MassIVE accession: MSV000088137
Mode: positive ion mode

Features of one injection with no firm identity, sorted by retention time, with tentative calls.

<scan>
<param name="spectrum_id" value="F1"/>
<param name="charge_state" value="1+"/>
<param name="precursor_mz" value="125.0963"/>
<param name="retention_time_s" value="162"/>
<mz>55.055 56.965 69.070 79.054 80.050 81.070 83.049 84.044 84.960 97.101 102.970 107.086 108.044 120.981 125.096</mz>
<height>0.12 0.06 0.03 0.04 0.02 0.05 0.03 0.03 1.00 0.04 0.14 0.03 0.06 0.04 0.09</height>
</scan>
Ion C8H13O+, likely [M+H]+ of C8H12O; structure open. Much of the strong signal is not assigned to this ion.

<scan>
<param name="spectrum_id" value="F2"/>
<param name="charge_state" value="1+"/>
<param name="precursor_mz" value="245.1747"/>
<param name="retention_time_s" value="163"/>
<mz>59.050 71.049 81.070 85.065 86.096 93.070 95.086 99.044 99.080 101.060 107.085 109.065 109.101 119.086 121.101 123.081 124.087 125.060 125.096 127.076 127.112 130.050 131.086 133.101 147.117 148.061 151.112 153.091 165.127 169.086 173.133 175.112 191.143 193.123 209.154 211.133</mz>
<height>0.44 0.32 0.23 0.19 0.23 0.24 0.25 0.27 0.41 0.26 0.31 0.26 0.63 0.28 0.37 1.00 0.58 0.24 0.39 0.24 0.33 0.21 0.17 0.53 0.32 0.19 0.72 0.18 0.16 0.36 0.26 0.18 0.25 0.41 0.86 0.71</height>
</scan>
Mass differences fit 2 H2O to 209.154, 3 H2O to 191.143. Low-mass fragments fit 127.112 C8H15O+, 127.076 C7H11O2+, 125.096 C8H13O+, 124.087 C6H10N3+, 109.101 C8H13+, 101.060 C5H9O2+, 99.080 C6H11O+, 99.044 C5H7O2+, 95.086 C7H11+, 86.096 C5H12N+, 85.065 C5H9O+, 81.070 C6H9+, 71.049 C4H7O+, 59.050 C3H7O+. Commonly read as 86.096 (leucine or isoleucine immonium), though other structures fit.

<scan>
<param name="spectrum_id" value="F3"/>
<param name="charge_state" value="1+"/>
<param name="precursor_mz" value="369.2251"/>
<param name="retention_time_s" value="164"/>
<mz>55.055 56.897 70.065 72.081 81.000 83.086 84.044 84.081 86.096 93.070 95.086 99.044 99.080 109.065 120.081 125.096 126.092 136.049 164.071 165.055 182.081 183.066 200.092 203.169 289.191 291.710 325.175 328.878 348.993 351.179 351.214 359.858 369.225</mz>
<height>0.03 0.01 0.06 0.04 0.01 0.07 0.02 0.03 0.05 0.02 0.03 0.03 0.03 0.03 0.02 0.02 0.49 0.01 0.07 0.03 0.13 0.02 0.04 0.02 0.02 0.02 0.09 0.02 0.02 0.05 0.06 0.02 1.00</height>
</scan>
Mass differences fit H2O to 351.214. Low-mass fragments fit 126.092 C7H12NO+, 109.065 C7H9O+, 99.080 C6H11O+, 99.044 C5H7O2+, 95.086 C7H11+, 86.096 C5H12N+, 84.081 C5H10N+, 83.086 C6H11+, 72.081 C4H10N+, 70.065 C4H8N+, 55.055 C4H7+.

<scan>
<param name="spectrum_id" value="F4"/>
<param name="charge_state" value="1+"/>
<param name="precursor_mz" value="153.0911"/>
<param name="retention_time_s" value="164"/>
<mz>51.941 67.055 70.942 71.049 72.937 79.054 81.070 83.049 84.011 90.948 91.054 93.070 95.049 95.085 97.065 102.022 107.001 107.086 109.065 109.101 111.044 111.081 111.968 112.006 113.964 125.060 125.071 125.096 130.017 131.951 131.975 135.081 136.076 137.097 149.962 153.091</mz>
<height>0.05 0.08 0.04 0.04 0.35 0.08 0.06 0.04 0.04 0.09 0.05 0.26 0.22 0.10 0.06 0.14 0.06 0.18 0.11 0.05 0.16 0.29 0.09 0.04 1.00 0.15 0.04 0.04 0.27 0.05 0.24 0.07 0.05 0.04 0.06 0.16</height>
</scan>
Ion C9H13O2+, likely [M+H]+ of C9H12O2; structure open. Much of the strong signal is not assigned to this ion.

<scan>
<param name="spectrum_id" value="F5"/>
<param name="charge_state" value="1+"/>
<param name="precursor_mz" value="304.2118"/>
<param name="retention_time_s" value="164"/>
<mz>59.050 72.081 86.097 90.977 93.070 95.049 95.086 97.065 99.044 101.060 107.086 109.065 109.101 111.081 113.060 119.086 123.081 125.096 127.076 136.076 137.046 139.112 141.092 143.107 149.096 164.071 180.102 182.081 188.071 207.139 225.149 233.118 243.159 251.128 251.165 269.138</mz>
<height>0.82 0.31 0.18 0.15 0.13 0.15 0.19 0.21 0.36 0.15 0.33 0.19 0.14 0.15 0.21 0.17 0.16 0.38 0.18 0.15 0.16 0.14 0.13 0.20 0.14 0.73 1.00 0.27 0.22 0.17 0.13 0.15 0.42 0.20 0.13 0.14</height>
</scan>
Tentative composition C15H30NO5+. This scan alone may not settle the call.
Fragment ions: m/z 59.050 C3H7O+; m/z 93.070 C7H9+; m/z 95.049 C6H7O+; m/z 95.086 C7H11+; m/z 97.065 C6H9O+; m/z 99.044 C5H7O2+; m/z 101.060 C5H9O2+; m/z 107.086 C8H11+; m/z 109.065 C7H9O+; m/z 109.101 C8H13+; m/z 111.081 C7H11O+; m/z 113.060 C6H9O2+; m/z 119.086 C9H11+; m/z 123.081 C8H11O+; m/z 125.096 C8H13O+; m/z 127.076 C7H11O2+; m/z 139.112 C9H15O+; m/z 141.092 C8H13O2+; m/z 143.107 C8H15O2+; m/z 149.096 C10H13O+; m/z 164.071 C9H10NO2+; m/z 207.139 C13H19O2+ (loss of C2H11NO3); m/z 225.149 C13H21O3+ (loss of C2H9NO2); m/z 243.159 C13H23O4+ (loss of C2H7NO)

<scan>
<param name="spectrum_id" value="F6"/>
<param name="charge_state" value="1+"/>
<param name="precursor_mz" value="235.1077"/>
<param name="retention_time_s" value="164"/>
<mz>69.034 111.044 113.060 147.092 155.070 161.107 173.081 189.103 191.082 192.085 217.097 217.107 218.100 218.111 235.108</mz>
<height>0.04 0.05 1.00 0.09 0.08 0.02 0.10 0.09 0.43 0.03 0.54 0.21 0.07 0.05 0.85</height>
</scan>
Composition C12H15N2O3+; not identified further. This scan alone may not settle the call.
Fragment ions: m/z 111.044 C6H7O2+; m/z 113.060 C6H9O2+; m/z 147.092 C9H11N2+ (loss of C3H4O3); m/z 155.070 C8H11O3+ (loss of C4H4N2); m/z 189.103 C11H13N2O+ (loss of CH2O2); m/z 191.082 C10H11N2O2+ (loss of C2H4O); m/z 217.097 C12H13N2O2+ (loss of H2O); m/z 235.108 C12H15N2O3+ (precursor)
Ranked candidates for C12H14N2O3 [M+H]+: 6-methyl-4-morpholin-4-yl-1H-furo[3,4-c]pyridin-3-one, Cc1cc2c(c(N3CCOCC3)n1)C(=O)OC2, p=11%; 4-(2-hydroxyethyl)-6,7-dimethyl-1H-quinoxaline-2,3-dione, Cc1cc2[nH]c(=O)c(=O)n(CCO)c2cc1C, p=9%; not listed, p=80%

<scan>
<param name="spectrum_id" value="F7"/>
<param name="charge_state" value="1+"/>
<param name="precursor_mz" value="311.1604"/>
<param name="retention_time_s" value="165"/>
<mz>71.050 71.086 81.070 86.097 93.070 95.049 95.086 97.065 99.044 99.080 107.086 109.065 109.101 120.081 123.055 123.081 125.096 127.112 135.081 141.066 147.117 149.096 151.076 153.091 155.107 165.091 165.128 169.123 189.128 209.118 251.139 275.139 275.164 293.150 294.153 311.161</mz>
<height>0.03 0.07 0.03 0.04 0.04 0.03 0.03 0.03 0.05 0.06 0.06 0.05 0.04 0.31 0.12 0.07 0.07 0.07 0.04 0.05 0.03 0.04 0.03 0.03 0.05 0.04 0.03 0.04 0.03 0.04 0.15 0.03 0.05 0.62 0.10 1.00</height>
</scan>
Tentative composition C15H23N2O5+. This scan alone may not settle the call.
Fragment ions: m/z 71.050 C4H7O+; m/z 71.086 C5H11+; m/z 81.070 C6H9+; m/z 86.097 C5H12N+; m/z 93.070 C7H9+; m/z 95.049 C6H7O+; m/z 95.086 C7H11+; m/z 97.065 C6H9O+; m/z 99.044 C5H7O2+; m/z 99.080 C6H11O+; m/z 107.086 C8H11+; m/z 109.065 C7H9O+; m/z 109.101 C8H13+; m/z 120.081 C8H10N+; m/z 123.055 C6H7N2O+; m/z 123.081 C8H11O+; m/z 125.096 C8H13O+; m/z 127.112 C8H15O+; m/z 135.081 C9H11O+; m/z 141.066 C6H9N2O2+; m/z 147.117 C11H15+; m/z 149.096 C10H13O+; m/z 151.076 C9H11O2+; m/z 153.091 C9H13O2+; m/z 155.107 C9H15O2+; m/z 165.091 C10H13O2+; m/z 165.128 C11H17O+; m/z 169.123 C10H17O2+; m/z 189.128 C13H17O+; m/z 209.118 C12H17O3+; m/z 251.139 C13H19N2O3+ (loss of C2H4O2); m/z 275.139 C15H19N2O3+ (loss of 2 H2O); m/z 293.150 C15H21N2O4+ (loss of H2O); m/z 311.161 C15H23N2O5+ (precursor)

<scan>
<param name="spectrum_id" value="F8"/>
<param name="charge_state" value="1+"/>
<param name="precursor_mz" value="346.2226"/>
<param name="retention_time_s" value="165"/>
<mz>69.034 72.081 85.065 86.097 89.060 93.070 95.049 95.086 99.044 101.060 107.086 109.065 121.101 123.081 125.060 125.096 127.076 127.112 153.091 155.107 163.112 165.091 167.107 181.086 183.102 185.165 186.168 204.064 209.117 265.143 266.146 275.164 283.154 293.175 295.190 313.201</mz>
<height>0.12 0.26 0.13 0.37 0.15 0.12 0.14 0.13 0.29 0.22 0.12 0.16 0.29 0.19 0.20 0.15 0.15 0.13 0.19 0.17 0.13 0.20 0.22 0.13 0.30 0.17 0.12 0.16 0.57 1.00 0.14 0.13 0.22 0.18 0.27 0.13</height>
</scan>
Tentative composition C17H32NO6+.
Fragment ions: m/z 69.034 C4H5O+; m/z 85.065 C5H9O+; m/z 89.060 C4H9O2+; m/z 93.070 C7H9+; m/z 95.049 C6H7O+; m/z 95.086 C7H11+; m/z 99.044 C5H7O2+; m/z 101.060 C5H9O2+; m/z 107.086 C8H11+; m/z 109.065 C7H9O+; m/z 121.101 C9H13+; m/z 123.081 C8H11O+; m/z 125.060 C7H9O2+; m/z 125.096 C8H13O+; m/z 127.076 C7H11O2+; m/z 127.112 C8H15O+; m/z 153.091 C9H13O2+; m/z 155.107 C9H15O2+; m/z 163.112 C11H15O+; m/z 165.091 C10H13O2+; m/z 167.107 C10H15O2+; m/z 181.086 C10H13O3+; m/z 183.102 C10H15O3+; m/z 265.143 C15H21O4+ (loss of C2H11NO2); m/z 275.164 C17H23O3+ (loss of H9NO3); m/z 283.154 C15H23O5+ (loss of C2H9NO); m/z 293.175 C17H25O4+ (loss of 2 H2O + NH3)

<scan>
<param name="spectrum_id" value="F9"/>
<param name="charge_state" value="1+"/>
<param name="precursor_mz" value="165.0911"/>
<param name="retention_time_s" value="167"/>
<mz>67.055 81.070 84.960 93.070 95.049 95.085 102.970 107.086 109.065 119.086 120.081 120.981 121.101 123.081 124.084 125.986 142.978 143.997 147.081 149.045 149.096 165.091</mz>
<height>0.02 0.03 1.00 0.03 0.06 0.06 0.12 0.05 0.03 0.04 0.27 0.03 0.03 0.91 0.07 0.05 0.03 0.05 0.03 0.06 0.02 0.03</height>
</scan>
Mass differences fit C2H2O to 123.081. Low-mass fragments fit 123.081 C8H11O+, 120.081 C8H10N+, 95.085 C7H11+, 95.049 C6H7O+. Commonly read as 120.081 (phenylalanine immonium), though other structures fit.

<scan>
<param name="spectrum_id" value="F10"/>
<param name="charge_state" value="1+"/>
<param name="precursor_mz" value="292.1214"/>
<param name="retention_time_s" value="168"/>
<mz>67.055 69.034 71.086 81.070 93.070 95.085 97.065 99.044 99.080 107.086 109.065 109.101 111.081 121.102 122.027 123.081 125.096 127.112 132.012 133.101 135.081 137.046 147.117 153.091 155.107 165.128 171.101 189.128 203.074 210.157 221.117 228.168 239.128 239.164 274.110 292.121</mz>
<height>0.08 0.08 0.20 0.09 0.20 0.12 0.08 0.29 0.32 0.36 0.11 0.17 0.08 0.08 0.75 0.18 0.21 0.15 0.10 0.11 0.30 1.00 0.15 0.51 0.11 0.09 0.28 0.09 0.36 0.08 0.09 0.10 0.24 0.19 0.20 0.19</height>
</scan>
Ion C12H22NO5S+, likely [M+H]+ of C12H21NO5S; structure open. Likely class: Carboxylic acids and derivatives.
Fragment ions: m/z 67.055 C5H7+; m/z 69.034 C4H5O+; m/z 71.086 C5H11+; m/z 81.070 C6H9+; m/z 93.070 C7H9+; m/z 95.085 C7H11+; m/z 97.065 C6H9O+; m/z 99.044 C5H7O2+; m/z 99.080 C6H11O+; m/z 107.086 C8H11+; m/z 109.065 C7H9O+; m/z 109.101 C8H13+; m/z 111.081 C7H11O+; m/z 121.102 C9H13+; m/z 122.027 C3H8NO2S+; m/z 123.081 C8H11O+; m/z 125.096 C8H13O+; m/z 127.112 C8H15O+; m/z 132.012 C4H6NO2S+; m/z 133.101 C10H13+; m/z 135.081 C9H11O+; m/z 147.117 C11H15+; m/z 153.091 C9H13O2+; m/z 155.107 C9H15O2+; m/z 165.128 C11H17O+; m/z 171.101 C9H15O3+; m/z 203.074 C9H15O3S+ (loss of C3H7NO2); m/z 274.110 C12H20NO4S+ (loss of H2O); m/z 292.121 C12H22NO5S+ (precursor)

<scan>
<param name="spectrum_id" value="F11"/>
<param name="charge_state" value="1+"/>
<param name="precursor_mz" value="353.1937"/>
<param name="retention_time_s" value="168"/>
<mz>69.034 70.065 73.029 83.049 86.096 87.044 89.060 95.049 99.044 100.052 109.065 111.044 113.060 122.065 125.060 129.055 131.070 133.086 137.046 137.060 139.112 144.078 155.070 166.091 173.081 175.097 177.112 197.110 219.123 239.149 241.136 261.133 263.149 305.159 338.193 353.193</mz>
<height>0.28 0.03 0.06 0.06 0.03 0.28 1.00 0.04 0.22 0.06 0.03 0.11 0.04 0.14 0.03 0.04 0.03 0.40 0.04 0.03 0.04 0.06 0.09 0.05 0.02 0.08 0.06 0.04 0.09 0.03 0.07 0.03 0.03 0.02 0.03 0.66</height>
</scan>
Tentative composition C22H26NO3+. The selected precursor is its M+1 isotope peak.

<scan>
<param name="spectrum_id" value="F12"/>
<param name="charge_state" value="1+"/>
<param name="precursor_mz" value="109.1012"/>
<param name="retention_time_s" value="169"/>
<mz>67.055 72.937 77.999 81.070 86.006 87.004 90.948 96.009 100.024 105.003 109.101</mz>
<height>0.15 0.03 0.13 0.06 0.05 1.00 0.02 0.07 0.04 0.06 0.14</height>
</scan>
Composition C8H13+; not identified further. This scan alone may not settle the call. Much of the strong signal is not assigned to this ion.

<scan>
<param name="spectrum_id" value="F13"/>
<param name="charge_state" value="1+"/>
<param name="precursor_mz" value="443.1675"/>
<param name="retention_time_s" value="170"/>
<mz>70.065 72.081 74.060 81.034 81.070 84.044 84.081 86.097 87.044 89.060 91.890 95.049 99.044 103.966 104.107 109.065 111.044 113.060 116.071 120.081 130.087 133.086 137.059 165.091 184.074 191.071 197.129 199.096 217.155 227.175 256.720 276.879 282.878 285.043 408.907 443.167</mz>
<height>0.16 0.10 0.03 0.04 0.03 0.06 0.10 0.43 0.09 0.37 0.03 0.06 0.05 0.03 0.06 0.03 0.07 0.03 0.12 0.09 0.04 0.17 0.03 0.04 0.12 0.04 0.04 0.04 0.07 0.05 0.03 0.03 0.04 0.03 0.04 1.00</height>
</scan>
Low-mass fragments fit 133.086 C6H13O3+, 130.087 C6H12NO2+, 120.081 C8H10N+, 116.071 C5H10NO2+, 113.060 C6H9O2+, 111.044 C6H7O2+, 109.065 C7H9O+, 104.107 C5H14NO+, 99.044 C5H7O2+, 95.049 C6H7O+, 89.060 C4H9O2+, 87.044 C4H7O2+, 86.097 C5H12N+, 84.081 C5H10N+, 84.044 C4H6NO+, 81.070 C6H9+, 81.034 C5H5O+, 74.060 C3H8NO+, 72.081 C4H10N+, 70.065 C4H8N+. Commonly read as 133.086 (polyethylene glycol unit), 120.081 (phenylalanine immonium), 89.060 (polyethylene glycol unit), though other structures fit.

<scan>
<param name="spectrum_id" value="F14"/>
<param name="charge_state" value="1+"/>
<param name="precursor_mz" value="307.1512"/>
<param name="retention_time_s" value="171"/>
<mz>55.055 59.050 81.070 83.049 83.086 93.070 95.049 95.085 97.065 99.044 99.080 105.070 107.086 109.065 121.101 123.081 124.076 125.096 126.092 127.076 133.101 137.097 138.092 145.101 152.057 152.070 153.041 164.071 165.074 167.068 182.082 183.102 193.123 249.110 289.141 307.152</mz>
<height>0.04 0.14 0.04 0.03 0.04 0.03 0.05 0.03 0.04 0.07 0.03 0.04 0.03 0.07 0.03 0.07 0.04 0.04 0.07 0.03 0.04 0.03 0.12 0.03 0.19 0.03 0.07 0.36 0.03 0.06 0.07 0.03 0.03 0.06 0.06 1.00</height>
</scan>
Tentative composition C15H24NaO5+. This scan alone may not settle the call.

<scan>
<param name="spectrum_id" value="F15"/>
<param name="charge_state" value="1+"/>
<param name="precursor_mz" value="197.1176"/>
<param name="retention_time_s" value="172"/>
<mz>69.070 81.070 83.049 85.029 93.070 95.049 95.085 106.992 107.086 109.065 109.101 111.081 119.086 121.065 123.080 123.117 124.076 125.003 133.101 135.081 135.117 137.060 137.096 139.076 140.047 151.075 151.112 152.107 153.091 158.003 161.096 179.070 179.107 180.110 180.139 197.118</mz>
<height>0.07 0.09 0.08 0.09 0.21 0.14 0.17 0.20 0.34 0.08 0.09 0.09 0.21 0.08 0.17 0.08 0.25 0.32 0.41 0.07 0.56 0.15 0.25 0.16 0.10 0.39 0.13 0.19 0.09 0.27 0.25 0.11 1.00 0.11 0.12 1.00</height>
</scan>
[M+H]+ of C11H16O3; best candidate, uncertain: Loliolide, CC1(C)CC(O)CC2(C)OC(=O)C=C12.
Fragment ions: m/z 69.070 C5H9+; m/z 81.070 C6H9+; m/z 83.049 C5H7O+; m/z 85.029 C4H5O2+; m/z 93.070 C7H9+; m/z 95.049 C6H7O+; m/z 95.085 C7H11+; m/z 107.086 C8H11+ (loss of C3H6O3); m/z 109.065 C7H9O+ (loss of C4H8O2); m/z 109.101 C8H13+ (loss of C3H4O3); m/z 111.081 C7H11O+ (loss of C4H6O2); m/z 119.086 C9H11+ (loss of C2H6O3); m/z 121.065 C8H9O+ (loss of C3H8O2); m/z 123.080 C8H11O+ (loss of C3H6O2); m/z 123.117 C9H15+ (loss of C2H2O3); m/z 133.101 C10H13+ (loss of CH2O2 + H2O); m/z 135.081 C9H11O+ (loss of C2H6O2); m/z 135.117 C10H15+ (loss of CH2O3); m/z 137.060 C8H9O2+ (loss of C3H8O); m/z 137.096 C9H13O+ (loss of C2H4O2); m/z 139.076 C8H11O2+ (loss of C3H6O); m/z 151.075 C9H11O2+ (loss of C2H6O); m/z 151.112 C10H15O+ (loss of CH2O2); m/z 153.091 C9H13O2+ (loss of C2H4O); m/z 161.096 C11H13O+ (loss of 2 H2O); m/z 179.107 C11H15O2+ (loss of H2O); m/z 197.118 C11H17O3+ (precursor)
Ranked candidates for C11H16O3 [M+H]+: Loliolide, CC1(C)CC(O)CC2(C)OC(=O)C=C12, p=69%; 8-hydroxy-5,5-dimethyl-4-oxatricyclo[5.2.1.02,6]decan-3-one, CC1(C)OC(=O)C2C3CC(O)C(C3)C21, p=4%; not listed, p=27%

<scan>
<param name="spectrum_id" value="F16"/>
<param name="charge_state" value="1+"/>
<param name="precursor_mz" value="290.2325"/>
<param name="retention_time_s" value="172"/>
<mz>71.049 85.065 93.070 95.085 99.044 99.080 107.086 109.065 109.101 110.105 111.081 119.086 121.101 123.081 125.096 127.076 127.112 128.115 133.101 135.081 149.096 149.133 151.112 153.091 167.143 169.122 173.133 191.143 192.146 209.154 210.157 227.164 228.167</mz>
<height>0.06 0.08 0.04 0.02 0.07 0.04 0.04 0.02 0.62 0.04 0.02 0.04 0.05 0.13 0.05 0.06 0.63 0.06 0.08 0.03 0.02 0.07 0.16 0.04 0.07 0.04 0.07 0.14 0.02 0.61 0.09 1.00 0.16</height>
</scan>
Ion C15H32NO4+, likely [M+NH4]+ of C15H28O4; structure open.
Fragment ions: m/z 71.049 C4H7O+; m/z 85.065 C5H9O+; m/z 99.044 C5H7O2+; m/z 99.080 C6H11O+; m/z 109.101 C8H13+; m/z 121.101 C9H13+; m/z 123.081 C8H11O+; m/z 125.096 C8H13O+; m/z 127.076 C7H11O2+; m/z 127.112 C8H15O+; m/z 133.101 C10H13+; m/z 149.133 C11H17+; m/z 151.112 C10H15O+; m/z 173.133 C13H17+; m/z 191.143 C13H19O+ (loss of C2H13NO3); m/z 209.154 C13H21O2+ (loss of C2H11NO2); m/z 227.164 C13H23O3+ (loss of C2H9NO)
